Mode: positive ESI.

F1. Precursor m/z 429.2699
103.075 | 100 <C5H11O2+> / 427.240 | 60 / 239.089 | 44 / 89.061 | 39 <C4H9O2+> / 133.086 | 37 <C6H13O3+> / 427.744 | 20 / 193.064 | 20 / 363.199 | 17 <C17H31O8+> / 407.225 | 13 / 211.072 | 12
-> Likely formula C19H40O10 ([M+H]+, ion C19H41O10+). Class: Organooxygen compounds. (p = 0.73). Elutes at 4.5 min.
Ranked candidates for C19H40O10 [M+H]+: 0.45 nonaethylene glycol monomethyl ether, COCCOCCOCCOCCOCCOCCOCCOCCOCCO; 0.55 other

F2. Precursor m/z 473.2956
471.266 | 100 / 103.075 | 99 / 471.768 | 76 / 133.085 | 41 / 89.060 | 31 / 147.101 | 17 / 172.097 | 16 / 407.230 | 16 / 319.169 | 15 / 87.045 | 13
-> Tentative composition C21H45O11+. Elutes at 4.5 min.

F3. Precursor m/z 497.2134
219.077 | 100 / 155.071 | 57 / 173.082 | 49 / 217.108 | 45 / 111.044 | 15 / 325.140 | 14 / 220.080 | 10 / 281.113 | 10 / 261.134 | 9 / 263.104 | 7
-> Reads as magnesium adduct ion (MgC17H37N4O9S+). (p = 0.82). Elutes at 4.6 min.

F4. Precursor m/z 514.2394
219.077 | 100 <C11H11N2O3+> / 217.107 | 65 <C10H17O5+> / 155.071 | 64 <C8H11O3+> / 173.081 | 47 <C8H13O4+> / 281.113 | 23 <C13H17N2O5+> / 111.044 | 19 <C6H7O2+> / 261.134 | 19 <C12H21O6+> / 220.080 | 16 / 497.212 | 15 <C23H33N2O10+> / 325.140 | 14
-> Tentative composition C23H36N3O10+. (p = 0.53). Elutes at 4.6 min.

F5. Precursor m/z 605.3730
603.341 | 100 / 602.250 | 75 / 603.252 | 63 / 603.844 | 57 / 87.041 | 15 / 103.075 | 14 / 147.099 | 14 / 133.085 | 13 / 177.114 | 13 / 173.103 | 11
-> Tentative composition C27H57O14+. Some main peaks are unassigned, so the spectrum may be mixed. Elutes at 4.6 min.

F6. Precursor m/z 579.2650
173.082 | 100 <C8H13O4+> / 217.108 | 80 <C10H17O5+> / 155.071 | 68 <C8H11O3+> / 433.206 | 25 <C20H33O10+> / 389.180 | 18 <C18H29O9+> / 111.045 | 15 <C6H7O2+> / 174.085 | 11 / 218.111 | 10 / 156.074 | 7 / 199.097 | 7 <C10H15O4+>
-> Likely formula C26H42O14 ([M+H]+, ion C26H43O14+). (p = 0.72). Elutes at 4.7 min.
Ranked candidates for C26H42O14 [M+H]+: 0.18 O=C(O)CCCCC(=O)OCCOCCOC(=O)CCCCC(=O)OCCOCCOC(=O)CCCCC(=O)O (in silico); 0.82 other

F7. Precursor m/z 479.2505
155.072 | 100 <C8H11O3+> / 201.114 | 81 <C10H17O4+> / 173.082 | 63 <C8H13O4+> / 111.045 | 58 <C6H7O2+> / 217.108 | 55 <C10H17O5+> / 157.087 | 29 <C8H13O3+> / 129.092 | 19 <C7H13O2+> / 261.134 | 17 <C12H21O6+> / 101.060 | 13 <C5H9O2+> / 433.207 | 13 <C20H33O10+>
-> Likely formula C22H38O11 ([M+H]+, ion C22H39O11+). (p = 0.78). Elutes at 4.9 min.
Ranked candidates for C22H38O11 [M+H]+: 0.07 CCOC(=O)CCCCC(=O)OCCOCCOCCOC(=O)CCCCC(=O)OCCO (in silico); 0.03 CCOC(=O)CCCCC(=O)OCCOCCOC(=O)CCCCC(=O)OCCOCCO (in silico); 0.90 other

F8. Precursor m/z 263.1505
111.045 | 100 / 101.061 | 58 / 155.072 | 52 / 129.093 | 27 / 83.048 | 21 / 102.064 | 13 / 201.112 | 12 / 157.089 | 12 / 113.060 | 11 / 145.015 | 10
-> By mass alone: 129.093 C7H13O2+. Candidate ion formulas, none certain: C13H19N4O2+ 0.25; C12H23O6+ 0.11. Elutes at 4.9 min.

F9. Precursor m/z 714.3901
155.071 | 100 <C8H11O3+> / 217.108 | 56 <C10H17O5+> / 173.082 | 56 <C8H13O4+> / 261.134 | 40 <C12H21O6+> / 697.362 | 39 <C32H57O16+> / 389.181 | 36 <C18H29O9+> / 433.207 | 32 <C20H33O10+> / 477.234 | 32 <C22H37O11+> / 714.388 | 28 <C32H60NO16+ (precursor)> / 521.260 | 21 <C24H41O12+>
-> Likely formula C32H56O16 ([M+NH4]+, ion C32H60NO16+). (p = 0.89). Elutes at 4.9 min.

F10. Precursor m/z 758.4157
155.071 | 100 <C8H11O3+> / 173.082 | 66 <C8H13O4+> / 217.108 | 64 <C10H17O5+> / 261.134 | 53 <C12H21O6+> / 741.389 | 39 <C34H61O17+> / 477.233 | 39 <C22H37O11+> / 389.181 | 39 <C18H29O9+> / 433.207 | 37 <C20H33O10+> / 758.417 | 37 <C34H64NO17+ (precursor)> / 521.258 | 23 <C24H41O12+>
-> Tentative composition C34H64NO17+. (p = 0.60). Elutes at 4.9 min.

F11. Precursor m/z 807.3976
807.398 | 100 <C36H64NaO18+ (precursor)> / 155.071 | 2 <C8H11O3+> / 173.082 | 1 <C8H13O4+> / 804.445 | 1 / 217.108 | 1 <C10H17O5+> / 156.075 | 1 / 261.133 | 1 / 803.447 | 1 / 434.214 | 1 / 389.181 | 1
-> Likely formula C36H64O18 ([M+Na]+, ion C36H64NaO18+). Another ion of the same compound would help confirm this. (p = 0.73). Elutes at 5.0 min.

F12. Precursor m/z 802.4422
155.071 | 100 <C8H11O3+> / 173.081 | 72 <C8H13O4+> / 217.108 | 70 <C10H17O5+> / 261.134 | 49 <C12H21O6+> / 802.440 | 49 <C36H68NO18+ (precursor)> / 477.232 | 41 <C22H37O11+> / 389.181 | 40 <C18H29O9+> / 785.414 | 33 <C36H65O18+> / 433.206 | 33 / 521.257 | 24 <C24H41O12+>
-> Likely formula C36H64O18 ([M+NH4]+, ion C36H68NO18+). (p = 0.79). Elutes at 5.0 min.

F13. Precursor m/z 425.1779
425.178 | 100 <C19H30NaO9+ (precursor)> / 225.110 | 13 / 226.112 | 3 / 217.104 | 2 / 257.100 | 2 / 191.064 | 2 / 130.088 | 2 / 355.135 | 2 <C15H24NaO8+> / 231.054 | 2 / 172.094 | 1
-> Likely formula C19H30O9 ([M+Na]+, ion C19H30NaO9+). Another ion of the same compound would help confirm this. (p = 0.85). Elutes at 5.0 min.

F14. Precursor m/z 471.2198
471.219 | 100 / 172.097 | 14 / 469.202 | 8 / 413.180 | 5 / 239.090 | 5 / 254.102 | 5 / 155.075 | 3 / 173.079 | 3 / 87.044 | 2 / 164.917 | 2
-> Tentative composition C21H36NaO10+. Another ion of the same compound would help confirm this. Elutes at 5.1 min.

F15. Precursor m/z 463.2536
111.044 | 100 <C6H7O2+> / 201.113 | 74 <C10H17O4+> / 155.071 | 72 <C8H11O3+> / 173.081 | 61 <C8H13O4+> / 217.107 | 35 <C10H17O5+> / 157.086 | 33 <C8H13O3+> / 129.091 | 33 <C7H13O2+> / 101.059 | 27 <C5H9O2+> / 245.137 | 26 <C12H21O5+> / 129.054 | 16 <C6H9O3+>
-> Likely formula C22H38O10 ([M+H]+, ion C22H39O10+). (p = 0.78). Elutes at 5.2 min.

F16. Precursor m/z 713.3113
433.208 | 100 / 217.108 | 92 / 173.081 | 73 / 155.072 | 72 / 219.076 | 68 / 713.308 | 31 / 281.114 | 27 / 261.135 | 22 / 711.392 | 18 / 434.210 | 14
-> Not annotated. Elutes at 5.2 min.

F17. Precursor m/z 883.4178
433.208 | 100 <C20H33O10+> / 155.071 | 92 <C8H11O3+> / 217.108 | 83 <C10H17O5+> / 173.082 | 51 <C8H13O4+> / 649.307 | 40 <C30H49O15+> / 389.182 | 30 <C18H29O9+> / 261.134 | 20 <C12H21O6+> / 865.404 | 17 <C40H65O20+> / 434.210 | 17 / 605.280 | 13 <C28H45O14+>
-> Tentative composition C40H67O21+. (p = 0.54). Elutes at 5.3 min.

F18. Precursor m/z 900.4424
217.108 | 100 <C10H17O5+> / 433.207 | 92 / 649.305 | 58 <C30H49O15+> / 155.071 | 53 <C8H11O3+> / 173.082 | 52 <C8H13O4+> / 389.180 | 32 / 434.212 | 29 / 261.132 | 23 <C12H21O6+> / 477.228 | 16 / 865.404 | 15 <C40H65O20+>
-> Likely formula C40H66O21 ([M+NH4]+, ion C40H70NO21+). (p = 0.81). Elutes at 5.3 min.

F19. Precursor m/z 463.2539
111.045 | 100 <C6H7O2+> / 155.070 | 69 <C8H11O3+> / 157.086 | 61 <C8H13O3+> / 173.082 | 56 <C8H13O4+> / 229.144 | 39 <C12H21O4+> / 217.108 | 35 <C10H17O5+> / 129.092 | 34 <C7H13O2+> / 101.060 | 26 <C5H9O2+> / 129.054 | 24 <C6H9O3+> / 201.113 | 19 <C10H17O4+>
-> Likely formula C22H38O10 ([M+H]+, ion C22H39O10+). (p = 0.78). Elutes at 5.3 min.

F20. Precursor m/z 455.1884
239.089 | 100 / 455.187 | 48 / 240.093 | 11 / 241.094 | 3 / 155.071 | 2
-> Likely metal adduct ion. (p = 0.53). Elutes at 5.3 min.

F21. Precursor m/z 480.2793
111.045 | 100 <C6H7O2+> / 157.085 | 74 <C8H13O3+> / 155.069 | 55 <C8H11O3+> / 173.081 | 54 <C8H13O4+> / 229.144 | 44 <C12H21O4+> / 129.092 | 36 <C7H13O2+> / 129.053 | 35 <C6H9O3+> / 201.109 | 33 / 101.058 | 19 <C5H9O2+> / 418.215 | 18
-> Tentative composition C22H42NO10+. Another ion of the same compound would help confirm this. (p = 0.64). Elutes at 5.4 min.

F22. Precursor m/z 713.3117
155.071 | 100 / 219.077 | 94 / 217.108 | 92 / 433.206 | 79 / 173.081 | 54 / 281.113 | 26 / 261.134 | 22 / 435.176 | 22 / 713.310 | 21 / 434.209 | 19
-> No confident match or formula. Elutes at 5.4 min.

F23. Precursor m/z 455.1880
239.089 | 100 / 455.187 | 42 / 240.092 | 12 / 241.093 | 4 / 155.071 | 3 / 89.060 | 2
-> Likely metal adduct ion. (p = 0.53). Elutes at 5.4 min.

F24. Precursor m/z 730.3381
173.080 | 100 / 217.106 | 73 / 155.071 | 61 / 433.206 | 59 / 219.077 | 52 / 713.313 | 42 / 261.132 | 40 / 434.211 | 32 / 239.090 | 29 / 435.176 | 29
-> Losses from the precursor: NH3 to 713.313. Elutes at 5.4 min.

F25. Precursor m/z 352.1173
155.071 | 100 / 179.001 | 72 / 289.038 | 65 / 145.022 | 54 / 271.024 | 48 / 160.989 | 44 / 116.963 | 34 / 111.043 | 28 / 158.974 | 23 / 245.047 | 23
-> Tentative composition C18H19NNaO5+. Some main peaks are unassigned, so the spectrum may be mixed. Elutes at 5.5 min.

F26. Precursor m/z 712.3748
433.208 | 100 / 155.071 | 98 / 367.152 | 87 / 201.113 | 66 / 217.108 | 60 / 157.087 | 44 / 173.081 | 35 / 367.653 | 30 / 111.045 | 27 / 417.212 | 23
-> Candidate ion formulas, none certain: C32H58NO16+ 0.27. Elutes at 5.5 min.

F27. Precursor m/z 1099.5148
217.108 | 100 <C10H17O5+> / 155.071 | 100 <C8H11O3+> / 433.207 | 87 <C20H33O10+> / 173.080 | 82 <C8H13O4+> / 649.303 | 74 <C30H49O15+> / 389.179 | 57 / 605.279 | 49 <C28H45O14+> / 865.405 | 38 / 1081.497 | 35 <C50H81O25+> / 477.233 | 33
-> Tentative composition C50H83O26+. (p = 0.51). Elutes at 5.7 min.

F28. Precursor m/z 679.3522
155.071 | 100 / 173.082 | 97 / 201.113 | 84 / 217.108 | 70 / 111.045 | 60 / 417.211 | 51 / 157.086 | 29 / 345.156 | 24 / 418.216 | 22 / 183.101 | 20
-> Candidate ion formulas, none certain: C32H55O15+ 0.24. Elutes at 5.9 min.

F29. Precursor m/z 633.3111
155.071 | 100 <C8H11O3+> / 173.081 | 74 <C8H13O4+> / 217.107 | 40 <C10H17O5+> / 633.311 | 33 <C30H49O14+ (precursor)> / 111.044 | 24 <C6H7O2+> / 389.180 | 14 <C18H29O9+> / 345.153 | 11 / 245.138 | 10 <C12H21O5+> / 227.128 | 10 <C12H19O4+> / 433.204 | 10 <C20H33O10+>
-> Tentative composition C30H49O14+. (p = 0.69). Elutes at 5.9 min.

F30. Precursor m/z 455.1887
455.188 | 100 <C20H32NaO10+ (precursor)> / 239.090 | 77 / 240.092 | 16 / 181.039 | 4 / 173.082 | 4 <C8H13O4+> / 155.069 | 4 / 139.090 | 3 / 293.171 | 3 / 313.202 | 3 / 379.191 | 3
-> Tentative composition C20H32NaO10+. Another ion of the same compound would help confirm this. (p = 0.78). Elutes at 5.9 min.

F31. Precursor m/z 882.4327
865.405 | 100 <C40H65O20+> / 155.071 | 74 <C8H11O3+> / 452.181 | 49 / 217.108 | 43 <C10H17O5+> / 866.410 | 40 / 433.207 | 33 <C20H33O10+> / 173.082 | 21 <C8H13O4+> / 452.683 | 18 / 389.181 | 17 <C18H29O9+> / 867.411 | 13
-> Tentative composition C40H68NO20+. (p = 0.87). Elutes at 6.0 min.

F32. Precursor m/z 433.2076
155.071 | 100 <C8H11O3+> / 173.081 | 46 <C8H13O4+> / 208.102 | 45 / 111.045 | 39 <C6H7O2+> / 217.108 | 29 <C10H17O5+> / 261.133 | 13 <C12H21O6+> / 100.052 | 10 / 156.074 | 9 / 127.075 | 8 <C7H11O2+> / 101.059 | 7 <C5H9O2+>
-> [M+H]+ of C20H32O10; a weak lead is 1,4,7,14,17,20-hexaoxacyclohexacosane-8,13,21,26-tetrone, O=C1CCCCC(=O)OCCOCCOC(=O)CCCCC(=O)OCCOCCO1 or something close to it. Class: Carboxylic acids and derivatives. (p = 0.52). Elutes at 6.0 min.
Ranked candidates for C20H32O10 [M+H]+: 0.38 1,4,7,14,17,20-hexaoxacyclohexacosane-8,13,21,26-tetrone, O=C1CCCCC(=O)OCCOCCOC(=O)CCCCC(=O)OCCOCCO1; 0.62 other

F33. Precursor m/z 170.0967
93.058 | 100 / 170.096 | 52 <C12H12N+ (precursor)> / 152.060 | 29 / 92.052 | 24 / 131.937 | 13 / 108.917 | 12 / 109.078 | 12 / 143.086 | 11 <C11H11+> / 150.046 | 11 / 161.026 | 10
-> Composition C12H12N+; not identified further. Class: Benzene and substituted derivatives. This scan alone may not settle the call. (p = 0.98). Elutes at 6.1 min.

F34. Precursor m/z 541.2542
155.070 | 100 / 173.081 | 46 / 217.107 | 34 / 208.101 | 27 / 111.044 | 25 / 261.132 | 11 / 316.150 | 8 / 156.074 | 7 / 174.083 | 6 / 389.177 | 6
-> Candidate ion formulas, none certain: C29H37N2O8+ 0.09. Elutes at 6.4 min.

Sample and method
Acquired on: maXis
Run type: blank
Method: C18 reversed phase, positive mode, LC-MS/MS, maXis Impact
Project: Swab background analysis of catchall buccal swabs
